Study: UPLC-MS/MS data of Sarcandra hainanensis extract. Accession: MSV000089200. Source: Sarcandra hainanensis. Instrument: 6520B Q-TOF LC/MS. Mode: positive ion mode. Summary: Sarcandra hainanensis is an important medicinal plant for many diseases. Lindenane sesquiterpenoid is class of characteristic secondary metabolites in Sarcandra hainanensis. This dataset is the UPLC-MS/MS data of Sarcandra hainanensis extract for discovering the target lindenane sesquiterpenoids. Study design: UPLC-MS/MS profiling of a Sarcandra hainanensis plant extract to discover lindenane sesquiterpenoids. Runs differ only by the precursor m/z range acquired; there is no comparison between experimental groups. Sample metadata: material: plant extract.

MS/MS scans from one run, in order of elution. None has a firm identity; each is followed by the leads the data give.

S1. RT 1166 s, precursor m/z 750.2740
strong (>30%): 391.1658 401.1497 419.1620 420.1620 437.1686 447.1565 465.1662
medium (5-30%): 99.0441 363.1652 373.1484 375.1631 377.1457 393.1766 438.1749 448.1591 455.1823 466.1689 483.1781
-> Candidate ion formulas, none certain: C39H44NO14+, score 0.12.

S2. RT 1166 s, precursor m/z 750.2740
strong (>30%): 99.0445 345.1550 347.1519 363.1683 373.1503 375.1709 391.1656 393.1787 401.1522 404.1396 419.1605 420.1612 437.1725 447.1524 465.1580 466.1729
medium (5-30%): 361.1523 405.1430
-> Candidate ion formulas, none certain: C39H44NO14+, score 0.12. Fragments with one fitting formula: 99.0445 C5H7O2+.

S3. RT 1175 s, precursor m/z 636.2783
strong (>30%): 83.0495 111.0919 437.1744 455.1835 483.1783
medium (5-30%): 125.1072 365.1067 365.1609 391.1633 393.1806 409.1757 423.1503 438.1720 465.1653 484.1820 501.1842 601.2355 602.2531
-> Fragments with one fitting formula: 125.1072 C7H13N2+, 111.0919 C6H11N2+, 83.0495 C5H7O+.

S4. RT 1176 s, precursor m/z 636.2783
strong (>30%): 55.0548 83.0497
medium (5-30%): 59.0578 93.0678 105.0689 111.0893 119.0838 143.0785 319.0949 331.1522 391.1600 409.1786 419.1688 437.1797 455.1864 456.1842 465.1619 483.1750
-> Fragments with one fitting formula: 83.0497 C5H7O+, 55.0548 C4H7+.

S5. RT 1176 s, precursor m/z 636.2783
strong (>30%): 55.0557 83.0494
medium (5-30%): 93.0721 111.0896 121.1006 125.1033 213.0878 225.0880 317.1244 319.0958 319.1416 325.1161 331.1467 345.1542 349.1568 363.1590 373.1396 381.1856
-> Fragments with one fitting formula: 121.1006 C9H13+, 83.0494 C5H7O+.

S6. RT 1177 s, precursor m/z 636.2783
strong (>30%): 83.0487 [C5H7O+] 437.1733 483.1758
medium (5-30%): 111.0902 365.1045 391.1643 393.1780 [C20H27NO7+•] 409.1752 [C28H25O3+] 411.1935 [C28H27O3+] 427.1859 [C28H27O4+] 429.1987 [C20H31NO9+•] 455.1836 [C29H27O5+ loss of C6H15NO5] 465.1686 466.1697 484.1788 501.1898 [C30H29O7+ loss of C5H13NO3] 565.2161 [C35H33O7+ loss of H9NO3] 601.2449 [C35H37O9+ loss of H2O + NH3]
-> Ion formula probably C35H42NO10+. Confidence 0.56.

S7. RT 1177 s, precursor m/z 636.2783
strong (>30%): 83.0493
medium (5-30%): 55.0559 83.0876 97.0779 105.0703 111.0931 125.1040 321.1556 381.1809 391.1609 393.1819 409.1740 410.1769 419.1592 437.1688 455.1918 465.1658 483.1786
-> Fragments with one fitting formula: 105.0703 C8H9+, 83.0493 C5H7O+.

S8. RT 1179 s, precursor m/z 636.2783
strong (>30%): 83.0502 437.1727 465.1662 483.1842 [C26H29NO8+•] 601.2413 [C35H37O9+ loss of H2O + NH3]
medium (5-30%): 97.0760 213.0908 [C14H13O2+] 365.1029 [C21H17O6+] 391.1623 [C20H25NO7+•] 409.1724 [C20H27NO8+•] 427.1895 [C28H27O4+] 438.1736 455.1813 [C29H27O5+ loss of C6H15NO5] 466.1683 473.1992 484.1842 [C30H28O6+•] 501.1851 [C30H29O7+ loss of C5H13NO3] 602.2334 [C34H36NO9+ loss of CH6O]
-> Ion formula probably C35H42NO10+. Confidence 0.56.

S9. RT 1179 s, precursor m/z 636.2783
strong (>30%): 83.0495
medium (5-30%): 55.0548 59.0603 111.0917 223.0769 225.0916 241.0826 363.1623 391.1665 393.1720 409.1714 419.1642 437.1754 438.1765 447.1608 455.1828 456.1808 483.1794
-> Fragments with one fitting formula: 111.0917 C6H11N2+, 83.0495 C5H7O+, 59.0603 C2H7N2+, 55.0548 C4H7+.

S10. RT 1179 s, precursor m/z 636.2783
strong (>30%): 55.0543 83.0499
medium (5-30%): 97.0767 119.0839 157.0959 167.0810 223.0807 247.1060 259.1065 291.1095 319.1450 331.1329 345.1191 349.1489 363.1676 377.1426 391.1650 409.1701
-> Fragments with one fitting formula: 97.0767 C5H9N2+, 83.0499 C5H7O+, 55.0543 C4H7+.

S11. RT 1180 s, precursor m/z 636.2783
strong (>30%): 83.0493 [C5H7O+] 437.1702 465.1665 483.1808
medium (5-30%): 55.0547 [C4H7+] 111.0887 365.1009 [C21H17O6+] 393.1794 [C20H27NO7+•] 409.1802 [C28H25O3+] 419.1583 [C21H25NO8+•] 427.1863 [C28H27O4+] 438.1756 455.1821 [C29H27O5+ loss of C6H15NO5] 456.1829 484.1794 501.1906 [C30H29O7+ loss of C5H13NO3] 601.2372 [C35H37O9+ loss of H2O + NH3] 602.2472 [C35H38O9+•]
-> Ion formula probably C35H42NO10+. Confidence 0.56.

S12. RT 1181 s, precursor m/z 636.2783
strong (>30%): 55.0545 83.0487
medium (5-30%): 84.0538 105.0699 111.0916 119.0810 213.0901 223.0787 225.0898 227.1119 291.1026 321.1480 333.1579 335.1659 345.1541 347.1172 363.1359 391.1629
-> Fragments with one fitting formula: 111.0916 C6H11N2+, 105.0699 C8H9+, 55.0545 C4H7+.

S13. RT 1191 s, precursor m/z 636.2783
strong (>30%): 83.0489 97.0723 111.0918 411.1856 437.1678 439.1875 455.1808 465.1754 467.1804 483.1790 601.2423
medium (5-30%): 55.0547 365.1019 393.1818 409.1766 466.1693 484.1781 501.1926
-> Losses from the precursor: H2O + NH3 to 601.2423. Fragments with one fitting formula: 111.0918 C6H11N2+, 55.0547 C4H7+.

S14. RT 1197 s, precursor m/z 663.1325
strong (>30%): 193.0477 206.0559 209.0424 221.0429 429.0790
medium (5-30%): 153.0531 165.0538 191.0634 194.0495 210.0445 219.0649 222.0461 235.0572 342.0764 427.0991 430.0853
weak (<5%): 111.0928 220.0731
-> Candidate ion formulas, none certain: C33H27O15+, score 0.37.

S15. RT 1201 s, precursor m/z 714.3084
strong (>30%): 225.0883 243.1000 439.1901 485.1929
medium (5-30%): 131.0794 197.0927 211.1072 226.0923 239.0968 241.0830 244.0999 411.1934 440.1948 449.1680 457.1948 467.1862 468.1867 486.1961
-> No annotation.

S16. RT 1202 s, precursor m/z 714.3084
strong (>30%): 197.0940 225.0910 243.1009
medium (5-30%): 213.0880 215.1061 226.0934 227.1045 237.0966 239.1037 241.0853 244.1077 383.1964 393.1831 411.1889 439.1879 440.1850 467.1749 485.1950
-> Unknown.

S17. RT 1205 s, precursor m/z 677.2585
strong (>30%): 83.0497 [C5H7O+] 425.1743 [C28H25O4+] 435.1581 [C29H23O4+] 453.1656 [C29H25O5+] 481.1608 [C30H25O6+ loss of C7H16O6] 499.1745 [C30H27O7+ loss of C7H14O5]
medium (5-30%): 363.1682 379.1604 [C16H27O10+] 389.1524 [C28H21O2+] 407.1604 [C28H23O3+] 408.1653 426.1775 436.1562 [C18H28O12+•] 443.1803 [C28H27O5+] 454.1681 463.1525 482.1646 500.1752
-> Likely formula C37H40O12 ([M+H]+, ion C37H41O12+). Confidence 0.81.

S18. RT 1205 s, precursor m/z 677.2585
strong (>30%): 83.0490 [C5H7O+] 379.1639 407.1634 [C28H23O3+] 425.1695 [C28H25O4+] 435.1563 [C29H23O4+] 453.1646 [C29H25O5+]
medium (5-30%): 55.0540 [C4H7+] 107.0489 [C7H7O+] 155.0847 [C12H11+] 223.0719 225.0892 363.1633 [C16H27O9+] 365.1601 [C19H25O7+] 389.1562 [C21H25O7+] 391.1584 [C17H27O10+] 393.1519 [C20H25O8+] 397.1721 417.1402 [C18H25O11+]
-> Likely formula C37H40O12 ([M+H]+, ion C37H41O12+). This scan alone may not settle the call. Confidence 0.78.

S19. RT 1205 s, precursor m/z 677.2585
strong (>30%): 55.0539 [C4H7+] 83.0498 [C5H7O+]
medium (5-30%): 105.0687 [C8H9+] 107.0500 111.0914 157.0992 [C12H13+] 223.0764 225.0934 333.1514 [C15H25O8+] 347.1332 [C15H23O9+] 350.1297 [C25H18O2+•] 351.1657 [C15H27O9+] 361.1487 [C16H25O9+] 365.1496 [C26H21O2+] 379.1646 [C27H23O2+] 389.1460 407.1603 [C28H23O3+] 425.1754
-> Likely formula C37H40O12 ([M+H]+, ion C37H41O12+). This scan alone may not settle the call. Confidence 0.78.

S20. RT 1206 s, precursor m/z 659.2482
strong (>30%): 111.0914 389.1551 [C21H25O7+] 407.1626 [C28H23O3+] 425.1710 [C28H25O4+] 435.1598 453.1625 481.1581 499.1732 [C30H27O7+ loss of C7H12O4]
medium (5-30%): 107.0493 [C7H7O+] 365.1452 [C15H25O10+] 379.1636 391.1671 [C28H23O2+] 393.1525 [C20H25O8+] 408.1568 [C24H24O6+•] 409.1733 426.1718 454.1717 [C29H26O5+•] 482.1616
-> Ion formula probably C37H39O11+. Another ion of the same compound would help confirm this. Confidence 0.64.

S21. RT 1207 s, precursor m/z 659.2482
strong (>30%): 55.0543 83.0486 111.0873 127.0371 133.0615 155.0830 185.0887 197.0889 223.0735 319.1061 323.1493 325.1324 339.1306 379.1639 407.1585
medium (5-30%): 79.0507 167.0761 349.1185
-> Ion formula probably C37H39O11+. Another ion of the same compound would help confirm this.

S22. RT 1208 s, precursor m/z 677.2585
strong (>30%): 407.1595 [C28H23O3+] 425.1709 [C28H25O4+] 435.1573 [C29H23O4+] 453.1655 [C29H25O5+] 454.1736 [C29H26O5+•] 481.1616 [C30H25O6+ loss of C7H16O6]
medium (5-30%): 83.0480 [C5H7O+] 107.0487 [C7H7O+] 379.1667 [C27H23O2+] 389.1532 [C28H21O2+] 391.1700 [C28H23O2+] 408.1526 [C24H24O6+•] 409.1687 [C17H29O11+] 426.1731 436.1633 463.1548 [C23H27O10+] 482.1617 499.1760
-> Likely formula C37H40O12 ([M+H]+, ion C37H41O12+). Confidence 0.82.

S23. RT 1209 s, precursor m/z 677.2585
strong (>30%): 83.0493 [C5H7O+] 379.1634 407.1598 [C28H23O3+] 425.1711 [C28H25O4+] 435.1557 [C29H23O4+] 453.1675 [C29H25O5+]
medium (5-30%): 105.0705 [C8H9+] 107.0497 [C7H7O+] 157.1004 [C12H13+] 223.0733 [C15H11O2+] 225.0873 361.1491 [C16H25O9+] 365.1500 [C26H21O2+] 381.1741 [C16H29O10+] 389.1454 [C17H25O10+] 392.1522 397.1764 [C27H25O3+] 454.1795 [C22H30O10+•]
-> Likely formula C37H40O12 ([M+H]+, ion C37H41O12+). This scan alone may not settle the call. Confidence 0.78.

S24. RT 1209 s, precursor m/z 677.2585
strong (>30%): 55.0543 [C4H7+] 79.0518 83.0497 [C5H7O+] 105.0672 183.0783 [C13H11O+] 223.0737 [C15H11O2+] 379.1671 [C27H23O2+] 389.1497 [C28H21O2+] 407.1611 [C28H23O3+]
medium (5-30%): 225.0857 347.1354 348.1447 350.1307 [C25H18O2+•] 351.1540 361.1561 [C27H21O+] 363.1667 375.1334 [C27H19O2+] 376.1429 [C27H20O2+•]
-> Likely formula C37H40O12 ([M+H]+, ion C37H41O12+). This scan alone may not settle the call. Confidence 0.78.

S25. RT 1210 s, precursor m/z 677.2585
strong (>30%): 83.0498 [C5H7O+] 407.1652 425.1731 [C28H25O4+] 435.1551 [C29H23O4+] 453.1673 [C29H25O5+] 454.1688 481.1626 [C30H25O6+ loss of C7H16O6] 499.1758
medium (5-30%): 107.0475 [C7H7O+] 363.1735 [C27H23O+] 379.1593 [C16H27O10+] 389.1484 397.1786 [C27H25O3+] 408.1489 409.1728 426.1908 463.1436 471.1764 [C29H27O6+]
-> Likely formula C37H40O12 ([M+H]+, ion C37H41O12+). Confidence 0.80.
